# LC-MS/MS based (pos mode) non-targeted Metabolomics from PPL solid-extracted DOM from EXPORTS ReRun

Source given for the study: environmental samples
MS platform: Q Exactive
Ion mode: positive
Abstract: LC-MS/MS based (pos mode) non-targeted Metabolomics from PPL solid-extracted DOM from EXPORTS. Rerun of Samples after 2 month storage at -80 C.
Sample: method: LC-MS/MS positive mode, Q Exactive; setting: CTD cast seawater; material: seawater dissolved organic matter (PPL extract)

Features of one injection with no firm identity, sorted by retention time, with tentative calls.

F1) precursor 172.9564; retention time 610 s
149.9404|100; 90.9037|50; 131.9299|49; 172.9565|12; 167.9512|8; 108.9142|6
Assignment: Likely inorganic or metal-containing ion. Estimated probability 0.80.

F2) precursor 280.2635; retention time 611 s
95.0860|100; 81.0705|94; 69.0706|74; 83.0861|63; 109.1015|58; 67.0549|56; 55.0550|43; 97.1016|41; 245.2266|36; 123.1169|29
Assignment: Tentatively the lipid FA 18:2 amide (C18H33NO, [M+H]+). Estimated probability 0.66.
Assigned peaks: 245.2266 C18H29+ (loss of H2O + NH3); 123.1169 C9H15+; 109.1015 C8H13+; 97.1016 C7H13+; 95.0860 C7H11+; 83.0861 C6H11+; 81.0705 C6H9+; 69.0706 C5H9+; 67.0549 C5H7+; 55.0550 C4H7+

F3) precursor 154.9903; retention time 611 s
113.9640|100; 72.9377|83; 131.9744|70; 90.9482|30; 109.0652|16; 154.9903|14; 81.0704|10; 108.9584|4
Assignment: Likely inorganic or metal-containing ion. Estimated probability 0.80.

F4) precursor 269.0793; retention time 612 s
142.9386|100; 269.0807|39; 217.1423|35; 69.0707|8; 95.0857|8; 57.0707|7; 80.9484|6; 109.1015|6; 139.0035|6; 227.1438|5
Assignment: Fragments with one fitting formula: 109.1015 C8H13+, 95.0857 C7H11+.

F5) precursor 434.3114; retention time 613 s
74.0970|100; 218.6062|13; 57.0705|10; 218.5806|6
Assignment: Tentative composition C22H44NO7+. Estimated probability 0.87.
Assigned peaks: 74.0970 C4H12N+; 57.0705 C4H9+

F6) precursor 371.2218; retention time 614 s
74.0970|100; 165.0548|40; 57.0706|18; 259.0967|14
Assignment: Composition C23H31O4+; not identified further. A better scan would help confirm this. Much of the strong signal is not assigned to this ion.

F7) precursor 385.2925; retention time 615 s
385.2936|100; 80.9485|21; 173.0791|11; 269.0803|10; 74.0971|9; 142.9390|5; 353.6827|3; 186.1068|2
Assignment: Composition C20H42NaO5+; not identified further. Another ion of the same compound would help confirm this.

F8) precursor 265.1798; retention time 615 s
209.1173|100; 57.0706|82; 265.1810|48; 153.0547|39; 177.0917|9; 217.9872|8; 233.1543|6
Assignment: [M+H]+ of C16H24O3; best candidate, uncertain: Methyl 3,5-di-tert-butyl-4-hydroxybenzoate, COC(=O)c1cc(C(C)(C)C)c(O)c(C(C)(C)C)c1. Likely class: Benzene and substituted derivatives. Estimated probability 0.52.
Ranked candidates for C16H24O3 [M+H]+: Methyl 3,5-di-tert-butyl-4-hydroxybenzoate, COC(=O)c1cc(C(C)(C)C)c(O)c(C(C)(C)C)c1: 52%; something else: 48%
Assigned peaks: 265.1810 C16H25O3+ (precursor); 233.1543 C15H21O2+ (loss of CH4O); 209.1173 C12H17O3+ (loss of C4H8); 177.0917 C11H13O2+ (loss of C5H12O); 153.0547 C8H9O3+; 57.0706 C4H9+

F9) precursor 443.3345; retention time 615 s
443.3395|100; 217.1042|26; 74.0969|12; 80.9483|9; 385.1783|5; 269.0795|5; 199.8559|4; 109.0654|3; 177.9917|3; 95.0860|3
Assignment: Fragments with one fitting formula: 109.0654 C7H9O+, 95.0860 C7H11+, 74.0969 C4H12N+.

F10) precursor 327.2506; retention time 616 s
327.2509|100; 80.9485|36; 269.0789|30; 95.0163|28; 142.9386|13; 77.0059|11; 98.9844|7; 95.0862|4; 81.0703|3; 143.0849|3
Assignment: Tentative composition C17H36NaO4+. Another ion of the same compound would help confirm this. Much of the strong signal is not assigned to this ion.

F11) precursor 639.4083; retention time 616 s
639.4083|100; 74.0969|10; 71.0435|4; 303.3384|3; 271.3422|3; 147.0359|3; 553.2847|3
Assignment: Composition C33H60NaO10+; not identified further. Another ion of the same compound would help confirm this.

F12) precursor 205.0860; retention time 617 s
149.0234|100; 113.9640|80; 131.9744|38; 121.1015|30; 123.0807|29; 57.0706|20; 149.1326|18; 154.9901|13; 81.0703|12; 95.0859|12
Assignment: Likely Monobutyl phthalate, CCCCOC(=O)c1ccccc1C(=O)O (C12H14O4, [M+H-H2O]+). Estimated probability 0.71.
Ranked candidates for C12H14O4 [M+H-H2O]+: Monobutyl phthalate, CCCCOC(=O)c1ccccc1C(=O)O: 71%; something else: 29%
Assigned peaks: 149.0234 C8H5O3+ (piece *C(=O)c1ccccc1C(=O)O); 123.0807 C8H11O+ (loss of C4H2O2); 121.1015 C9H13+ (loss of C3O3); 81.0703 C6H9+; 57.0706 C4H9+ (piece *CCCC)

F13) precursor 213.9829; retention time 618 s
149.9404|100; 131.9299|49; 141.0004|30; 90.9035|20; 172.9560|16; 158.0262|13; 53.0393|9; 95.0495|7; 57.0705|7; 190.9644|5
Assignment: Likely inorganic or metal-containing ion. A better scan would help confirm this. Estimated probability 0.78.

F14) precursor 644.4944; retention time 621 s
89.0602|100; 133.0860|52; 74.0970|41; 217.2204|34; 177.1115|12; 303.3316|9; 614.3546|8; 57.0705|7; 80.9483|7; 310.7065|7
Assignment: Composition C32H70NO11+; not identified further. Likely class: Organooxygen compounds. A better scan would help confirm this. Estimated probability 0.97.
Assigned peaks: 133.0860 C6H13O3+; 89.0602 C4H9O2+; 57.0705 C4H9+

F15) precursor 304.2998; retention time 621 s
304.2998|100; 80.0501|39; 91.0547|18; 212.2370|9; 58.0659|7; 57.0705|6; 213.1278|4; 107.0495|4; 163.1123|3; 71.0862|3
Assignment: [M]+ of C21H38N; a weak lead is Benzododecinium, CCCCCCCCCCCC[N+](C)(C)Cc1ccccc1 or something close to it. Estimated probability 0.68.
Ranked candidates for C21H38N [M]+: Benzododecinium, CCCCCCCCCCCC[N+](C)(C)Cc1ccccc1: 68%; Cetylpyridinium, CCCCCCCCCCCCCCCC[n+]1ccccc1: 6%; something else: 26%
Assigned peaks: 304.2998 C21H38N+ (precursor); 212.2370 C14H30N+ (loss of C7H8); 91.0547 C7H7+; 80.0501 C5H6N+; 71.0862 C5H11+; 58.0659 C3H8N+; 57.0705 C4H9+

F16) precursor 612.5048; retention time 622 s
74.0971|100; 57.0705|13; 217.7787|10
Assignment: Tentative composition C32H70NO9+. This spectrum alone may not be enough to confirm it. Estimated probability 0.82.
Assigned peaks: 57.0705 C4H9+

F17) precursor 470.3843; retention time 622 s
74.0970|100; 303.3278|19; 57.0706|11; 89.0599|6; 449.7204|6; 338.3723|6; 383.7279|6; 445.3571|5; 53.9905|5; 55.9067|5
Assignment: Fragments with one fitting formula: 89.0599 C4H9O2+, 74.0970 C4H12N+. Tentative formulas, best first: C27H52NO5+, score 0.47.

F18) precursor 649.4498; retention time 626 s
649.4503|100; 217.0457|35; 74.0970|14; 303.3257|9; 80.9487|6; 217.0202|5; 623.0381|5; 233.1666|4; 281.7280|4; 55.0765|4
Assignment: Composition C32H66NaO11+; not identified further. Another ion of the same compound would help confirm this.

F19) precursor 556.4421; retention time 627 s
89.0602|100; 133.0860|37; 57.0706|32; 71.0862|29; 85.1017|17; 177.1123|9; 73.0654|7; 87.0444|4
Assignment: Likely Octaethylene glycol monododecyl ether, CCCCCCCCCCCCOCCOCCOCCOCCOCCOCCOCCOCCO or a close isomer (C28H58O9, [M+NH4]+). Likely class: Organooxygen compounds. Estimated probability 0.74.
Ranked candidates for C28H58O9 [M+NH4]+: Octaethylene glycol monododecyl ether, CCCCCCCCCCCCOCCOCCOCCOCCOCCOCCOCCOCCO: 74%; something else: 26%
Assigned peaks: 177.1123 C8H17O4+; 133.0860 C6H13O3+; 89.0602 C4H9O2+; 87.0444 C4H7O2+; 85.1017 C6H13+; 73.0654 C4H9O+; 71.0862 C5H11+; 57.0706 C4H9+

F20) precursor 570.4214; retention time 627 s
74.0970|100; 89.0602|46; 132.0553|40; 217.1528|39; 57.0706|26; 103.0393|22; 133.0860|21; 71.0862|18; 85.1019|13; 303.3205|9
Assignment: Composition C28H60NO10+; not identified further. A better scan would help confirm this. Estimated probability 0.98.
Assigned peaks: 133.0860 C6H13O3+; 103.0393 C4H7O3+; 89.0602 C4H9O2+; 85.1019 C6H13+; 71.0862 C5H11+; 57.0706 C4H9+

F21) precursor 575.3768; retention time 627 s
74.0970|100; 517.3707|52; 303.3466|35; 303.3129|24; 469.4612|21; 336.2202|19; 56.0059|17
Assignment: Composition C28H56NaO10+; not identified further. Another ion of the same compound would help confirm this.

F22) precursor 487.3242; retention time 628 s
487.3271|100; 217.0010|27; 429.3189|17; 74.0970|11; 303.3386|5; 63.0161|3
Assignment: Tentative composition C24H48NaO8+. A better scan would help confirm this.

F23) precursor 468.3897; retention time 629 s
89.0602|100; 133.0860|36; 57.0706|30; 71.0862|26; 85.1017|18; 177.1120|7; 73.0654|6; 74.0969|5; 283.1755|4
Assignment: [M+NH4]+ of C24H50O7; a weak lead is Hexaethylene glycol monododecyl ether, CCCCCCCCCCCCOCCOCCOCCOCCOCCOCCO or something close to it. Likely class: Organooxygen compounds. Estimated probability 0.57.
Ranked candidates for C24H50O7 [M+NH4]+: Hexaethylene glycol monododecyl ether, CCCCCCCCCCCCOCCOCCOCCOCCOCCOCCO: 57%; something else: 43%
Assigned peaks: 283.1755 C12H27O7+; 85.1017 C6H13+; 73.0654 C4H9O+; 71.0862 C5H11+; 57.0706 C4H9+

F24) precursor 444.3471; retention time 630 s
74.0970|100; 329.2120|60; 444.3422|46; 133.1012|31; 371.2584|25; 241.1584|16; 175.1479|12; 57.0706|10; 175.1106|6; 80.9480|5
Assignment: C28H46NO3+; most likely C28H45NO3 as [M+H]+. No structure assigned. Estimated probability 0.81.
Ranked candidates for C28H45NO3 [M+H]+: CC(C)CNC(=O)CCC(C)C1CCC2C3C(=O)CC4CC(=O)CCC4(C)C3CCC12C (in silico): 15%; CC1CC2NC(=O)C=CC2(C)C2CCC3(C)C(C(C)CCC(=O)OC(C)(C)C)CCC3C12: 3%; something else: 82%
Assigned peaks: 371.2584 C24H35O3+ (loss of C4H11N); 329.2120 C21H29O3+; 175.1479 C13H19+; 133.1012 C10H13+; 74.0970 C4H12N+; 57.0706 C4H9+

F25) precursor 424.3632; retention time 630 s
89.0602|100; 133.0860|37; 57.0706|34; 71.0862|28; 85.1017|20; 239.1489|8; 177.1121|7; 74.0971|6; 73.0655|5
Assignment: [M+NH4]+ of C22H46O6; a weak lead is Laureth-5, CCCCCCCCCCCCOCCOCCOCCOCCOCCO or something close to it. Likely class: Organooxygen compounds. Estimated probability 0.69.
Ranked candidates for C22H46O6 [M+NH4]+: Laureth-5, CCCCCCCCCCCCOCCOCCOCCOCCOCCO: 69%; CCCCCC(C)CCCCCOCCOCCOCCOCCOCCO: 7%; CCCCCCCCC(C)CCOCCOCCOCCOCCOCCO: 6%; CCCCCCC(C)CCCCOCCOCCOCCOCCOCCO: 3%; something else: 15%
Assigned peaks: 239.1489 C10H23O6+; 85.1017 C6H13+; 73.0655 C4H9O+; 71.0862 C5H11+; 57.0706 C4H9+

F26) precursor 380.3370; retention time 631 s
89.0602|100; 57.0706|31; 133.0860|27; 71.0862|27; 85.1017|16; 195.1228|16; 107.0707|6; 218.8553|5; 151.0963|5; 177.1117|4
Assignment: Likely 3,6,9,12-Tetraoxatetracosan-1-ol, CCCCCCCCCCCCOCCOCCOCCOCCO or a close isomer (C20H42O5, [M+NH4]+). Likely class: Organooxygen compounds. Estimated probability 0.80.
Ranked candidates for C20H42O5 [M+NH4]+: 3,6,9,12-Tetraoxatetracosan-1-ol, CCCCCCCCCCCCOCCOCCOCCOCCO: 80%; 2-[2-[2-[2-(5-methylundecoxy)ethoxy]ethoxy]ethoxy]ethanol, CCCCCCC(C)CCCCOCCOCCOCCOCCO: 5%; something else: 15%
Assigned peaks: 195.1228 C8H19O5+; 151.0963 C6H15O4+; 107.0707 C4H11O3+; 85.1017 C6H13+; 71.0862 C5H11+; 57.0706 C4H9+

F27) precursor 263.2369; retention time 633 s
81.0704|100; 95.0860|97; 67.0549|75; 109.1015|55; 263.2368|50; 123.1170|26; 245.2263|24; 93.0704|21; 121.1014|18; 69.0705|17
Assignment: Composition C18H31O+; not identified further. Estimated probability 1.00.
Assigned peaks: 263.2368 C18H31O+ (precursor); 245.2263 C18H29+ (loss of H2O); 123.1170 C9H15+; 121.1014 C9H13+; 109.1015 C8H13+; 95.0860 C7H11+; 93.0704 C7H9+; 81.0704 C6H9+; 69.0705 C5H9+; 67.0549 C5H7+

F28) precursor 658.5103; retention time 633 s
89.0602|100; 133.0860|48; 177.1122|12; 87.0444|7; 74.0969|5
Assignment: C33H72NO11+; most likely C33H68O11 as [M+NH4]+. No structure assigned. Likely class: Organooxygen compounds. Estimated probability 0.78.
Ranked candidates for C33H68O11 [M+NH4]+: C13-Alcohol-10-ethoxylate, CCCCCCCCCCCCCOCCOCCOCCOCCOCCOCCOCCOCCOCCOCCO: 23%; CCCCCCCCCCCC(C)OCCOCCOCCOCCOCCOCCOCCOCCOCCOCCO: 20%; CC(C)CCCCCCCCCCOCCOCCOCCOCCOCCOCCOCCOCCOCCOCCO: 5%; something else: 52%
Assigned peaks: 177.1122 C8H17O4+; 133.0860 C6H13O3+; 89.0602 C4H9O2+; 87.0444 C4H7O2+

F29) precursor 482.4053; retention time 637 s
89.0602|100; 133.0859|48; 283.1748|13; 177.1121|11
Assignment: C25H56NO7+; most likely C25H52O7 as [M+NH4]+. No structure assigned. Estimated probability 0.89.
Ranked candidates for C25H52O7 [M+NH4]+: CCCCCCCCCCCCCOCCOCCOCCOCCOCCOCCO: 27%; CCCCCCCCCCCC(C)OCCOCCOCCOCCOCCOCCO (in silico): 8%; something else: 65%

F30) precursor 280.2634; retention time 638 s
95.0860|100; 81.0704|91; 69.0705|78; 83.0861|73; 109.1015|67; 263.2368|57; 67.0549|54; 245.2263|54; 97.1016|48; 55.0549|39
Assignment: Tentatively the lipid FA 18:2 amide (C18H33NO, [M+H]+). Estimated probability 0.66.
Assigned peaks: 263.2368 C18H31O+ (loss of NH3); 245.2263 C18H29+ (loss of H2O + NH3); 109.1015 C8H13+; 97.1016 C7H13+; 95.0860 C7H11+; 83.0861 C6H11+; 81.0704 C6H9+; 69.0705 C5H9+; 67.0549 C5H7+; 55.0549 C4H7+
